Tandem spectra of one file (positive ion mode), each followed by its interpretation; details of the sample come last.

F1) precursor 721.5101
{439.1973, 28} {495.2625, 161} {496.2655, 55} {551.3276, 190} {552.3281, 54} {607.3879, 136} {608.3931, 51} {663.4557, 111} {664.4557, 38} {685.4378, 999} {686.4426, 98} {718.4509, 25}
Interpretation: Tentative composition C44H70N2O4P+. Another ion of the same compound would help confirm this. Some main peaks are unassigned, so the spectrum may be mixed. It comes off at 8.5 min.

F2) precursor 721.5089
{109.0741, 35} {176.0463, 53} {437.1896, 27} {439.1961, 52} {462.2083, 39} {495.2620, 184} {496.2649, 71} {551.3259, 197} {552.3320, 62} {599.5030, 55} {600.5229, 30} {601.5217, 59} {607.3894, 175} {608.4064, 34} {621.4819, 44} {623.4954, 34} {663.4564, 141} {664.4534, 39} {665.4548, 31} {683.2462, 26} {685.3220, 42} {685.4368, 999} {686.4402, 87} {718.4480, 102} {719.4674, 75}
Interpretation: Tentative composition C44H70N2O4P+. Another ion of the same compound would help confirm this. Some main peaks are unassigned, so the spectrum may be mixed. It comes off at 8.6 min.

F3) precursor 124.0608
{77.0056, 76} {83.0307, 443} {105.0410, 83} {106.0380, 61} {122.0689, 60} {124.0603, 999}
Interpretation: Tentative composition C3H10NO4+. This scan alone may not settle the call. It comes off at 9.2 min.

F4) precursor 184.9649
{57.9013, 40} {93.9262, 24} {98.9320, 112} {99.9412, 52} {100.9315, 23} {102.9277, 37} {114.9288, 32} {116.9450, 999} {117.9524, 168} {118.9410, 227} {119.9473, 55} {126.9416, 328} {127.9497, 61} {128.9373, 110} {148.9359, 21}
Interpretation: Likely inorganic or metal-containing ion. Confidence 0.80. It comes off at 9.4 min.

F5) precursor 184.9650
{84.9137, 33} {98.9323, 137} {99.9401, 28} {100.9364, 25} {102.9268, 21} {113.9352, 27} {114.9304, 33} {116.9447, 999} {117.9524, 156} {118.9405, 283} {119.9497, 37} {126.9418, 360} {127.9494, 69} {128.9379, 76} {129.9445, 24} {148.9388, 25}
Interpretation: Likely inorganic or metal-containing ion. Confidence 0.80. It comes off at 9.4 min.

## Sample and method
Organism listed for the study: Several mushrooms species
Acquired on: impact HD
Study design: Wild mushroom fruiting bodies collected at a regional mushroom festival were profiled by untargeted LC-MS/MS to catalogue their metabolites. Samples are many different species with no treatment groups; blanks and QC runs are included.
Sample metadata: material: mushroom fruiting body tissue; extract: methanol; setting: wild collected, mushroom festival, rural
Dataset: Mount Pisgah Mushrooms 2019 Samples
Accession: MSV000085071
